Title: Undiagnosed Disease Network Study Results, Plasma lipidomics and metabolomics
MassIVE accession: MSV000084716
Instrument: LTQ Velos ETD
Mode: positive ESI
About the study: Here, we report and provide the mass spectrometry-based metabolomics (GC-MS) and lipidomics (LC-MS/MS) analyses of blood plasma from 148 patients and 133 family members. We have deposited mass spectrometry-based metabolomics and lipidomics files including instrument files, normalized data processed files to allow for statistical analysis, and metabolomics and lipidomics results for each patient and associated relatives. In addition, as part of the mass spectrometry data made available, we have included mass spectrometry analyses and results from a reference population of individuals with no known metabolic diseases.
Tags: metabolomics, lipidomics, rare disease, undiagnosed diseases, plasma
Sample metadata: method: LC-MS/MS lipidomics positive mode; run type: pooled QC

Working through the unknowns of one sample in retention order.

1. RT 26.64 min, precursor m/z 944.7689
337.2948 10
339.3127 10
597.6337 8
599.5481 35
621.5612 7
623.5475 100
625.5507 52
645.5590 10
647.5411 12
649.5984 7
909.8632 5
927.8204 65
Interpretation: Best ion formula, uncertain: C61H102NO6+. Likely class: Glycerolipids. Estimated probability 0.84.
Annotated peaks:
  m/z 647.5411 C44H71O3+
  m/z 645.5590 C45H73O2+
  m/z 621.5612 C43H73O2+
  m/z 597.6337 C43H81+

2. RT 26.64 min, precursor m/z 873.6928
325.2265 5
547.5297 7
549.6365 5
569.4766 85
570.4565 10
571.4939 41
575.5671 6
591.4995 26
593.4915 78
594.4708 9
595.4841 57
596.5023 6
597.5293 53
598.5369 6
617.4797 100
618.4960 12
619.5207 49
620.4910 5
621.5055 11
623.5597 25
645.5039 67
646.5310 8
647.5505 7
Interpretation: Best ion formula, uncertain: C55H94NaO6+. This scan alone may not settle the call. Estimated probability 0.75.
Annotated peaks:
  m/z 645.5039 C38H70NaO6+
  m/z 621.5055 C36H70NaO6+
  m/z 618.4960 C40H67NaO3+•
  m/z 595.4841 C41H64NaO+
  m/z 591.4995 C37H67O5+
  m/z 571.4939 C34H67O6+

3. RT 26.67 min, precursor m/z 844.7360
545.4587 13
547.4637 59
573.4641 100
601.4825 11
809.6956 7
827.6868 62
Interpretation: Best ion formula, uncertain: C53H98NO6+. This scan alone may not settle the call. Much of the strong signal is not assigned to this ion.

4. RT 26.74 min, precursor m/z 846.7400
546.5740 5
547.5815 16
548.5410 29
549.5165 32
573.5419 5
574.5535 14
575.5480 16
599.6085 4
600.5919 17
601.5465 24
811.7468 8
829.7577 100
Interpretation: Best ion formula, uncertain: C53H98NO6+. The selected precursor is its M+2 isotope peak.

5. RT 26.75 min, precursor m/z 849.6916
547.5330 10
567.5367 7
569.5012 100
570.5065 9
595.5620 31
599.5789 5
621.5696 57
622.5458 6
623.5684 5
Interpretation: The ion is C53H94NaO6+. This scan alone may not settle the call.

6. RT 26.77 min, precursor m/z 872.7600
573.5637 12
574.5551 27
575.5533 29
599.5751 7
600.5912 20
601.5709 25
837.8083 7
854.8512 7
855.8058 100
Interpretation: The ion is C55H100NO6+. The selected precursor is its M+2 isotope peak.

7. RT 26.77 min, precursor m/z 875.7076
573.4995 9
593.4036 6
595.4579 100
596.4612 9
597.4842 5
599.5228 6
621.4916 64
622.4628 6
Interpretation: The ion is C55H96NaO6+. This scan alone may not settle the call.

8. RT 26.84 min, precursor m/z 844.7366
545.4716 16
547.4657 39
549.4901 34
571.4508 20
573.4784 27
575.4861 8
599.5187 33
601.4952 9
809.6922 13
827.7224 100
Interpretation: The ion is C53H98NO6+.
